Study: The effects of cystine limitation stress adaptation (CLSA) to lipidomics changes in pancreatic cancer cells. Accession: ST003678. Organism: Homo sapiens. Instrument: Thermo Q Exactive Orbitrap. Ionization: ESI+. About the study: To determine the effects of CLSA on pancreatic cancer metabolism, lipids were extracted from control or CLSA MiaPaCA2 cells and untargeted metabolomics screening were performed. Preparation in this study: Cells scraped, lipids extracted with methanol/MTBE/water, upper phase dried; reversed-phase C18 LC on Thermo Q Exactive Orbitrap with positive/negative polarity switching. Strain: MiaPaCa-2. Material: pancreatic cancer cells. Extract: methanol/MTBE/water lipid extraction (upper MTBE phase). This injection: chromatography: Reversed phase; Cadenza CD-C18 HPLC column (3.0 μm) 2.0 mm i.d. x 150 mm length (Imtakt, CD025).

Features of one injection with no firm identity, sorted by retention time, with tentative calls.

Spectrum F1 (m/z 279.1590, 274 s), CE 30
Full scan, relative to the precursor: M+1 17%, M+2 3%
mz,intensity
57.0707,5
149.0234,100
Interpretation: Ion C16H23O4+, likely [M+H]+ of C16H22O4; structure open. Likely class: Benzene and substituted derivatives.
Ranked candidates for C16H22O4 [M+H]+: Dibutyl phthalate, CCCCOC(=O)c1ccccc1C(=O)OCCCC: 0.30; Diisobutyl phthalate, CC(C)COC(=O)c1ccccc1C(=O)OCC(C)C: 0.11; none of these: 0.59

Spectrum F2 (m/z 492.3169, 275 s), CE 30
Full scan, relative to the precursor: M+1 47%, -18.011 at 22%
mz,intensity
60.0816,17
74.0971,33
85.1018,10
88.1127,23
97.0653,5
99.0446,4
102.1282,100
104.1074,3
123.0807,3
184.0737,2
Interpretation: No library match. Candidate ion formulas, none certain: C24H46NO9+ (score 0.84, explains 97%). Fragments with one fitting formula: 102.1282 C6H16N+, 88.1127 C5H14N+, 74.0971 C4H12N+.

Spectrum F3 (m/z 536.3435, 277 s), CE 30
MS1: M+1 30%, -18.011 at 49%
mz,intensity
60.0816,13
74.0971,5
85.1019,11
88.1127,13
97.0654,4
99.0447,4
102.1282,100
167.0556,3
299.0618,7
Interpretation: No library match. Candidate ion formulas, none certain: C26H50NO10+ (score 0.88, explains 87%). Fragments with one fitting formula: 102.1282 C6H16N+, 88.1127 C5H14N+, 60.0816 C3H10N+.

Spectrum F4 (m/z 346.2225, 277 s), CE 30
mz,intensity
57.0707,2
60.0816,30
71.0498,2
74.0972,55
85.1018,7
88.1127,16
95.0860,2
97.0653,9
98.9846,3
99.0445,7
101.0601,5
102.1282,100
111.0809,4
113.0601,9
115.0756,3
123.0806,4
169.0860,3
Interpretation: Ion formula probably C17H32NO6+. The spectrum may be mixed.

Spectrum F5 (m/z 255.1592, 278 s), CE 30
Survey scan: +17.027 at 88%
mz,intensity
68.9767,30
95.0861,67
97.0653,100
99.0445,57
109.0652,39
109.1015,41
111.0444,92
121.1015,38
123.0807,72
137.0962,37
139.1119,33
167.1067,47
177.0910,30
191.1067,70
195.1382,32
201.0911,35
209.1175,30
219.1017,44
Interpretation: Ion C14H23O4+, likely [M+H]+ of C14H22O4; structure open.

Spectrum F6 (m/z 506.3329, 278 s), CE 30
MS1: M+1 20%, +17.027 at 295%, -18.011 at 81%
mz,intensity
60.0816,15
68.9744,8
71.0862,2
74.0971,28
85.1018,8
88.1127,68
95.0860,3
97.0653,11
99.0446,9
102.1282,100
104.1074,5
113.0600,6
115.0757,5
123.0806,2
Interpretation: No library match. Candidate ion formulas, none certain: C25H48NO9+ (score 0.86, explains 93%). Fragments with one fitting formula: 102.1282 C6H16N+, 88.1127 C5H14N+, 74.0971 C4H12N+.

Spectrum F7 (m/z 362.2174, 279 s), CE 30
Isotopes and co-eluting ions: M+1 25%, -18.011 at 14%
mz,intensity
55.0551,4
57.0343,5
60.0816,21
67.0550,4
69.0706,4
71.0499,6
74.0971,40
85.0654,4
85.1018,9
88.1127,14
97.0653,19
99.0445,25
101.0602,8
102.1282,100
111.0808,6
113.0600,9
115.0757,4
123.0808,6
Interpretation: Ion formula probably C17H32NO7+.

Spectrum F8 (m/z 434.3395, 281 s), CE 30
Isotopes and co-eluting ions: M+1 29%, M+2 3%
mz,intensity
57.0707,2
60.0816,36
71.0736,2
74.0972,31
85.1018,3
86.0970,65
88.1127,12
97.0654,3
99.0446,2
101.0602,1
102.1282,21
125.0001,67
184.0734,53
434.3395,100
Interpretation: Ion C23H49NO4P+, likely [M+H]+ of C23H48NO4P; structure open.
Ranked candidates for C23H48NO4P [M+H]+: oleylphosphocholine, CCCCCCCCC=CCCCCCCCCOP(=O)([O-])OCC[N+](C)(C)C: 0.15; none of these: 0.85

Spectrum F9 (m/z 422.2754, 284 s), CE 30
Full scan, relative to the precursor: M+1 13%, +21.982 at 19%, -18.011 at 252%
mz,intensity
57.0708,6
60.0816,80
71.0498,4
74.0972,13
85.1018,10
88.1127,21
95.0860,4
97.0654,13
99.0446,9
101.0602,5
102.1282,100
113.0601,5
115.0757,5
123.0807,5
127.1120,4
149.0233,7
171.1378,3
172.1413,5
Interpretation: Ion formula probably C20H40NO8+. This spectrum alone may not be enough to confirm it.

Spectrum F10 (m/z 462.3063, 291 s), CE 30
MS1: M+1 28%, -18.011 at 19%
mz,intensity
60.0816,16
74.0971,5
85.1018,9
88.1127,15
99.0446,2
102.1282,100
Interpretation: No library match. Candidate ion formulas, none certain: C23H44NO8+ (score 0.90, explains 100%). Fragments with one fitting formula: 102.1282 C6H16N+, 88.1127 C5H14N+, 60.0816 C3H10N+.

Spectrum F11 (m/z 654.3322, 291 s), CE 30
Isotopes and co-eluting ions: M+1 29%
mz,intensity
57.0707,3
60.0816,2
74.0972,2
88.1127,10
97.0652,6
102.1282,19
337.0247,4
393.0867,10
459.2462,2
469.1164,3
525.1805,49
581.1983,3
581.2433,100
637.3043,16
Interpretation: Ion formula probably C33H54NO8P2+.
Ranked candidates for C33H50O8P2 [M+NH4]+: CC(C)(C)c1ccc(OP2(=O)OCC3(CO2)COP(=O)(Oc2ccc(C(C)(C)C)cc2C(C)(C)C)OC3)c(C(C)(C)C)c1: 0.18; none of these: 0.82

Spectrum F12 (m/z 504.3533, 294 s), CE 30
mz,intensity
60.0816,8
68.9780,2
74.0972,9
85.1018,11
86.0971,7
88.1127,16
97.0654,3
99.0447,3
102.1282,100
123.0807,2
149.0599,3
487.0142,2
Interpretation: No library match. Candidate ion formulas, none certain: C26H50NO8+ (score 0.88, explains 86%). Fragments with one fitting formula: 102.1282 C6H16N+, 88.1127 C5H14N+, 85.1018 C6H13+. The spectrum may be mixed.

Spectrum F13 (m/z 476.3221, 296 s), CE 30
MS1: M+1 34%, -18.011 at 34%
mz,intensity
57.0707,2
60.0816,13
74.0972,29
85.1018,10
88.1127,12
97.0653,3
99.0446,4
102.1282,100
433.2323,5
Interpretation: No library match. Candidate ion formulas, none certain: C24H46NO8+ (score 0.86, explains 94%). Fragments with one fitting formula: 102.1282 C6H16N+, 74.0972 C4H12N+, 60.0816 C3H10N+.

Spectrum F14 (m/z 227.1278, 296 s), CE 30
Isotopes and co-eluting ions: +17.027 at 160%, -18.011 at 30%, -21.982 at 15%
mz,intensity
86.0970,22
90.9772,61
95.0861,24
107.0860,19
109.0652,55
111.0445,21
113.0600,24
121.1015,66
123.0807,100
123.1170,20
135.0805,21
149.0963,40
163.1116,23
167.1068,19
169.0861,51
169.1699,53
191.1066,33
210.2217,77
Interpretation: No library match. No confident formula. Losses from the precursor: 2 H2O to 191.1066, C2H4O2 to 167.1068, CH2O2 + H2O to 163.1116, C5H8O4 to 95.0861. Fragments with one fitting formula: 123.0807 C8H11O+, 121.1015 C9H13+, 109.0652 C7H9O+.

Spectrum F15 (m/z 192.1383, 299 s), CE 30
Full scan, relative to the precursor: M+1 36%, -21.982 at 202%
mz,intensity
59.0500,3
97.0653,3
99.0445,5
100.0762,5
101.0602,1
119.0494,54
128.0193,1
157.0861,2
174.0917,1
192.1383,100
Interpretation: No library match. No confident formula. Fragments with one fitting formula: 100.0762 C5H10NO+, 97.0653 C6H9O+, 59.0500 C3H7O+.

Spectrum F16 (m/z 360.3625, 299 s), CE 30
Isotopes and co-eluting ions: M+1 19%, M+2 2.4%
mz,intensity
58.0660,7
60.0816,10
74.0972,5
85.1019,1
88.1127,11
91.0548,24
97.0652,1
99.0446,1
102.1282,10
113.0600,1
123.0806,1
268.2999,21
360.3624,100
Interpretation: [M]+ of C25H46N; probably Cetalkonium, CCCCCCCCCCCCCCCC[N+](C)(C)Cc1ccccc1 or a near isomer. Likely class: Benzene and substituted derivatives.
Ranked candidates for C25H46N [M]+: Cetalkonium, CCCCCCCCCCCCCCCC[N+](C)(C)Cc1ccccc1: 0.89; none of these: 0.11

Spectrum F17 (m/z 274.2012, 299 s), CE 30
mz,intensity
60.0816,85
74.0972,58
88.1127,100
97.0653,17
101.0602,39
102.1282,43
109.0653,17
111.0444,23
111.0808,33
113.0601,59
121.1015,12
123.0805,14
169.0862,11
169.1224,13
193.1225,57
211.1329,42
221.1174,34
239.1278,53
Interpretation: Ion formula probably C14H28NO4+. The spectrum may be mixed.

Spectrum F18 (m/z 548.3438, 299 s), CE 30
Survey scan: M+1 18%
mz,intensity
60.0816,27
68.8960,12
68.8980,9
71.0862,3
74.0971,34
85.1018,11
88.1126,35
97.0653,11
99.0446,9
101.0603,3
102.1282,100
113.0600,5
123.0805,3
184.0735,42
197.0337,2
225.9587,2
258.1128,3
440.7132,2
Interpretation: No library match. No confident formula. Fragments with one fitting formula: 102.1282 C6H16N+, 88.1126 C5H14N+, 74.0971 C4H12N+.

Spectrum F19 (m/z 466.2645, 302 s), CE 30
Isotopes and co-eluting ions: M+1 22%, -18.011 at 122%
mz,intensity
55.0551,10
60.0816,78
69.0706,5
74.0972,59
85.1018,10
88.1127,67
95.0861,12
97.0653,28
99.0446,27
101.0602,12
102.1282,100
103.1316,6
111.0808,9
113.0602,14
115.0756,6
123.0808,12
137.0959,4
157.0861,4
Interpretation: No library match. Candidate ion formulas, none certain: C21H40NO10+ (score 0.88, explains 97%); C25H40NO5S+ (score 0.09, explains 97%). Fragments with one fitting formula: 102.1282 C6H16N+, 88.1127 C5H14N+, 60.0816 C3H10N+.

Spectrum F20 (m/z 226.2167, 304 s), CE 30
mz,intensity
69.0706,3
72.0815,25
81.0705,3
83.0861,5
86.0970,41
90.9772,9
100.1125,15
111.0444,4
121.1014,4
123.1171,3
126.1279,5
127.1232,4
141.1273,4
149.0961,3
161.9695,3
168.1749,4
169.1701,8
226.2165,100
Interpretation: Ion C14H28NO+, likely [M+H]+ of C14H27NO; structure open.

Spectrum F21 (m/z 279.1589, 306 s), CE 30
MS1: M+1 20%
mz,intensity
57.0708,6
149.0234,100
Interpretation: Tentatively Dibutyl phthalate, CCCCOC(=O)c1ccccc1C(=O)OCCCC or a related isomer (C16H22O4, [M+H]+). Likely class: Benzene and substituted derivatives.
Ranked candidates for C16H22O4 [M+H]+: Dibutyl phthalate, CCCCOC(=O)c1ccccc1C(=O)OCCCC: 0.59; Diisobutyl phthalate, CC(C)COC(=O)c1ccccc1C(=O)OCC(C)C: 0.08; none of these: 0.33

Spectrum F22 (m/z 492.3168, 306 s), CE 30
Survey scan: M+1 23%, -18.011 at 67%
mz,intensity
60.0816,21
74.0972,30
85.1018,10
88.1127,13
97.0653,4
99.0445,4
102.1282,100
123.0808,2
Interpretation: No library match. Candidate ion formulas, none certain: C24H46NO9+ (score 0.90, explains 96%). Fragments with one fitting formula: 102.1282 C6H16N+, 74.0972 C4H12N+, 60.0816 C3H10N+.

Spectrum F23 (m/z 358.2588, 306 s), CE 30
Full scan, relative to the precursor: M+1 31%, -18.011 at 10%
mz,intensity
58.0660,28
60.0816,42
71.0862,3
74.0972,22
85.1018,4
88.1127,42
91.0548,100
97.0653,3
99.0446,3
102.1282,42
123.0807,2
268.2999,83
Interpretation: Ion formula probably C19H36NO5+.

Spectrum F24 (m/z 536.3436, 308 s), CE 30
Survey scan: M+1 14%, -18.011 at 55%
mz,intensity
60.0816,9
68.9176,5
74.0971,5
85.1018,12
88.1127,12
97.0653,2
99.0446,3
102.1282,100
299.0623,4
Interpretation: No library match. Candidate ion formulas, none certain: C26H50NO10+ (score 0.85, explains 81%). Fragments with one fitting formula: 102.1282 C6H16N+, 88.1127 C5H14N+, 85.1018 C6H13+.

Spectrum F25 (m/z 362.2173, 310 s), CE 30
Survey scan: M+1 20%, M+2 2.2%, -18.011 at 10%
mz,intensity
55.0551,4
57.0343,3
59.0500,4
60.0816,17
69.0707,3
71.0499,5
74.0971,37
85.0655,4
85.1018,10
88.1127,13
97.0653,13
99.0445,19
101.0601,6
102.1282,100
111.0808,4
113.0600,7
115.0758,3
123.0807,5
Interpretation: Ion formula probably C17H32NO7+.
